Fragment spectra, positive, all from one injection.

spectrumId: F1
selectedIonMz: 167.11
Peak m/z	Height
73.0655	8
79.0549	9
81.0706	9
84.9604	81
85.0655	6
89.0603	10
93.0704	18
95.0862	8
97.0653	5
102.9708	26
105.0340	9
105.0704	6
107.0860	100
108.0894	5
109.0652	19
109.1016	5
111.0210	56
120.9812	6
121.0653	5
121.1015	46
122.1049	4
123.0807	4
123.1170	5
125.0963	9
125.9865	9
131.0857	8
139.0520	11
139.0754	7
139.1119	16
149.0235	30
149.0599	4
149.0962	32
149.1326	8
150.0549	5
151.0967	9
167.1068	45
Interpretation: No confident formula. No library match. Retention 29.5 min.

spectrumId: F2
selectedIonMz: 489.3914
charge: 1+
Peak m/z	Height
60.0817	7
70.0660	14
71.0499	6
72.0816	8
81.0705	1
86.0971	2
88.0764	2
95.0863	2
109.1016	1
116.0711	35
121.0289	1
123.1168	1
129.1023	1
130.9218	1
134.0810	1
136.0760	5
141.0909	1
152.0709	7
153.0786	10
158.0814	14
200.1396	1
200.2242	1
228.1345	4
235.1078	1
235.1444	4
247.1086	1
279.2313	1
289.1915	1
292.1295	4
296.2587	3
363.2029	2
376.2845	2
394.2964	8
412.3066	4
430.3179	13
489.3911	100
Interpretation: Small ions: 158.0814 C7H12NO3+, 152.0709 C8H10NO2+, 136.0760 C8H10NO+, 116.0711 C5H10NO2+. Commonly read as 136.0760 (tyrosine immonium), though other structures fit. No confident formula. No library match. Retention 29.5 min.

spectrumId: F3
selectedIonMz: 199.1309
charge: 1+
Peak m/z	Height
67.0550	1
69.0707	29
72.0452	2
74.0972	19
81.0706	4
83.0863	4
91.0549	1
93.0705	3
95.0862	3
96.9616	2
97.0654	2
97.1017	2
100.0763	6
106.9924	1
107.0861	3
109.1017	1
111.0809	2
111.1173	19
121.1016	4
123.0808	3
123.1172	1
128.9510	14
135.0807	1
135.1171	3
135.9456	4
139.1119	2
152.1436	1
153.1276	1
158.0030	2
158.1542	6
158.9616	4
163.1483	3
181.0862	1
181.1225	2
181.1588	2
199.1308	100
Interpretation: Small ions: 123.0808 C8H11O+. No confident formula. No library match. Retention 29.6 min.

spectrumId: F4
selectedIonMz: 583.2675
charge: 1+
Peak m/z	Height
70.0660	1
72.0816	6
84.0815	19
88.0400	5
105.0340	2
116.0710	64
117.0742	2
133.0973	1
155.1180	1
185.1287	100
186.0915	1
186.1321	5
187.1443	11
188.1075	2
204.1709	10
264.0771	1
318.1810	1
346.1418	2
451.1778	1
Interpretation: Small ions: 116.0710 C5H10NO2+, 88.0400 C3H6NO2+. No confident formula. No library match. Retention 29.6 min.

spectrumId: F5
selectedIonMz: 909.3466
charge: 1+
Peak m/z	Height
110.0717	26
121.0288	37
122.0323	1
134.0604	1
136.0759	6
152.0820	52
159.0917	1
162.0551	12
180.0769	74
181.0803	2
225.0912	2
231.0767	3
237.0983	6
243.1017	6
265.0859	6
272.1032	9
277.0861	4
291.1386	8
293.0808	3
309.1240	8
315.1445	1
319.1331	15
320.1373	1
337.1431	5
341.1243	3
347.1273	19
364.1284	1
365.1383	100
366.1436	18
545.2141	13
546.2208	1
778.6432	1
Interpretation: Small ions: 152.0820 C7H10N3O+, 136.0759 C8H10NO+, 110.0717 C5H8N3+. Commonly read as 110.0717 (histidine immonium), though other structures fit. No confident formula. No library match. Retention 29.8 min.

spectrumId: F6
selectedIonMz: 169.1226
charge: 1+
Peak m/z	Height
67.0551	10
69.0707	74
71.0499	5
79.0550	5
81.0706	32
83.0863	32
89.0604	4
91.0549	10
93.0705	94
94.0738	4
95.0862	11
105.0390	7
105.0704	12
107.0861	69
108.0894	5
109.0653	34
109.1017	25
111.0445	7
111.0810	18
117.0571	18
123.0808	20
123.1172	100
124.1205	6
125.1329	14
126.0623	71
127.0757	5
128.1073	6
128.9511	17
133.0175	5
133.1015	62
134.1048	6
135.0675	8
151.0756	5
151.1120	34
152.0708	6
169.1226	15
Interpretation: Small ions: 151.1120 C10H15O+, 128.1073 C7H14NO+, 125.1329 C9H17+, 123.1172 C9H15+, 123.0808 C8H11O+, 111.0810 C7H11O+, 111.0445 C6H7O2+, 109.1017 C8H13+, 109.0653 C7H9O+, 107.0861 C8H11+, 95.0862 C7H11+, 93.0705 C7H9+. No confident formula. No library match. Retention 29.5 min.

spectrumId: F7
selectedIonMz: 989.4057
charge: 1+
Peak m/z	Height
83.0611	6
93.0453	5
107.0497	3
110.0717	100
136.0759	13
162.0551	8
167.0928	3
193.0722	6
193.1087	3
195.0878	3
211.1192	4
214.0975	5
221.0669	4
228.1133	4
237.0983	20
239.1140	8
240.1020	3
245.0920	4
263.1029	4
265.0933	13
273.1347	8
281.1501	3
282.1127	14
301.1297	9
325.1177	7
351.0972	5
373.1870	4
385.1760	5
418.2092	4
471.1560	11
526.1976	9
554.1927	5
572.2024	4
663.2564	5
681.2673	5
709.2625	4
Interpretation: Small ions: 136.0759 C8H10NO+, 110.0717 C5H8N3+, 93.0453 C5H5N2+. Commonly read as 110.0717 (histidine immonium), though other structures fit. No confident formula. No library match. Retention 29.5 min.

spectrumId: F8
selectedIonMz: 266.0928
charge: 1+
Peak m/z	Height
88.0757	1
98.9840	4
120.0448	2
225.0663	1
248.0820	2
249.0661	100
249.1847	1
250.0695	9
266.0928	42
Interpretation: No confident formula. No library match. Retention 29.7 min.

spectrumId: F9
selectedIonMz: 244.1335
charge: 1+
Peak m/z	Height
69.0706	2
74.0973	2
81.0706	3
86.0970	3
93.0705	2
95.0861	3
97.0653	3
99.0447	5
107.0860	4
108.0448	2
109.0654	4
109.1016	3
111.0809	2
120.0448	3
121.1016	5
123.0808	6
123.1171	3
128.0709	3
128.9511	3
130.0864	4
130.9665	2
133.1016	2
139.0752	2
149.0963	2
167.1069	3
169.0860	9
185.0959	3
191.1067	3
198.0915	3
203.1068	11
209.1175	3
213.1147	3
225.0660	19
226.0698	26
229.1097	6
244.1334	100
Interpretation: Small ions: 149.0963 C10H13O+, 133.1016 C10H13+, 123.1171 C9H15+, 123.0808 C8H11O+, 121.1016 C9H13+, 111.0809 C7H11O+, 109.1016 C8H13+, 109.0654 C7H9O+, 108.0448 C6H6NO+, 107.0860 C8H11+, 99.0447 C5H7O2+, 97.0653 C6H9O+, 95.0861 C7H11+, 93.0705 C7H9+, 86.0970 C5H12N+. No confident formula. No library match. Retention 29.8 min.

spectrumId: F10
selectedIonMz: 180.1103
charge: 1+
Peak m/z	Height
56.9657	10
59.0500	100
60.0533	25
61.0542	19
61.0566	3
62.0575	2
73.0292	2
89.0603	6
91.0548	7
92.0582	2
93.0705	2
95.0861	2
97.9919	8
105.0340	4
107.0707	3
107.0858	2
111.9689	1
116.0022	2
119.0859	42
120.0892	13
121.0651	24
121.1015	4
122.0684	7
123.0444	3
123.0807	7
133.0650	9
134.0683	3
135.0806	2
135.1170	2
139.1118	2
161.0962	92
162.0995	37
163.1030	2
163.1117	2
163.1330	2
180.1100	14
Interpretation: No confident formula. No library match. Retention 29.7 min.

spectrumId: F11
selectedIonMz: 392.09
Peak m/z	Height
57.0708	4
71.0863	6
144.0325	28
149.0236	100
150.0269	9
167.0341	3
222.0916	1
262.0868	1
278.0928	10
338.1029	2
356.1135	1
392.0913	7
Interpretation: No confident formula. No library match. Retention 29.5 min.

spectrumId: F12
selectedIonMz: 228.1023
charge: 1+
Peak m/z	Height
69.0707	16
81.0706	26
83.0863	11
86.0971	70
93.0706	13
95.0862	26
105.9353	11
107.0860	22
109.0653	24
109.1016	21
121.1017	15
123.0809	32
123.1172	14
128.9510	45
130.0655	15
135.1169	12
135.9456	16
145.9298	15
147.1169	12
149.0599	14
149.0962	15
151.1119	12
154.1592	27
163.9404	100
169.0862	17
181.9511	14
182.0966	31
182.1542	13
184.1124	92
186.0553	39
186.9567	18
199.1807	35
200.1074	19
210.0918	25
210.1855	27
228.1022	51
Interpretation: Small ions: 151.1119 C10H15O+, 149.0962 C10H13O+, 130.0655 C9H8N+, 109.0653 C7H9O+, 107.0860 C8H11+, 95.0862 C7H11+, 93.0706 C7H9+. No confident formula. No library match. Retention 29.4 min.

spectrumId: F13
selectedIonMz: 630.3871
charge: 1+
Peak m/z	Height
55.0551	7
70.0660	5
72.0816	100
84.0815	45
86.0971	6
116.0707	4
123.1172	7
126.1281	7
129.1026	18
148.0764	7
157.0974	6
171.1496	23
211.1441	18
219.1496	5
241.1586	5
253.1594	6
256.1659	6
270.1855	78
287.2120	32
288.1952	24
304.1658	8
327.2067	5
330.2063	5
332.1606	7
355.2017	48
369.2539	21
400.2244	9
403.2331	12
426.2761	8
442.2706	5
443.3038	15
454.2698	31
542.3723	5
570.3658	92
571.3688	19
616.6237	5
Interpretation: Small ions: 171.1496 C9H19N2O+, 157.0974 C7H13N2O2+, 129.1026 C6H13N2O+, 126.1281 C8H16N+, 123.1172 C9H15+, 86.0971 C5H12N+. No confident formula. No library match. Retention 29.6 min.

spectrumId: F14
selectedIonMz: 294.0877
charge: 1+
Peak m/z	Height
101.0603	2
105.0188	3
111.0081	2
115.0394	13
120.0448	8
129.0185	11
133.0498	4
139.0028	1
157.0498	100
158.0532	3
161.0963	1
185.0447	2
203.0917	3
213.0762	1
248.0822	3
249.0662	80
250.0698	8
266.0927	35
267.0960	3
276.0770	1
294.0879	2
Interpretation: Small ions: 115.0394 C5H7O3+. No confident formula. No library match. Retention 29.8 min.

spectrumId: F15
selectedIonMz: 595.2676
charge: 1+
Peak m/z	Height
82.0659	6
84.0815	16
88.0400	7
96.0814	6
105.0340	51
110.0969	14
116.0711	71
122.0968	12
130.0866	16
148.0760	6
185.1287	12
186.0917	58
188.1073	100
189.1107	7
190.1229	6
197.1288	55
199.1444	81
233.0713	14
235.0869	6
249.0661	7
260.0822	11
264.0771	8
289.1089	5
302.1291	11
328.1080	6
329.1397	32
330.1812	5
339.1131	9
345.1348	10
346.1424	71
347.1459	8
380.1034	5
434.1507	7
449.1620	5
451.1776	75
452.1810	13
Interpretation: Small ions: 130.0866 C6H12NO2+, 122.0968 C8H12N+, 116.0711 C5H10NO2+, 110.0969 C7H12N+, 96.0814 C6H10N+. No confident formula. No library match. Retention 29.5 min.

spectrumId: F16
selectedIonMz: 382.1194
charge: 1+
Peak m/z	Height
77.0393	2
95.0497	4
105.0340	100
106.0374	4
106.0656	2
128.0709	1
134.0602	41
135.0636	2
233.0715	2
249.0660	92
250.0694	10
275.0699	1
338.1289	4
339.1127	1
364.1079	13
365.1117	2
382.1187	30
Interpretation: No confident formula. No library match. Retention 29.5 min.

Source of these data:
Source: Aspergillus terreus
Acquired on: Q Exactive
Dataset: FAC-MS A terreus
Tags: FAC-MS
Accession: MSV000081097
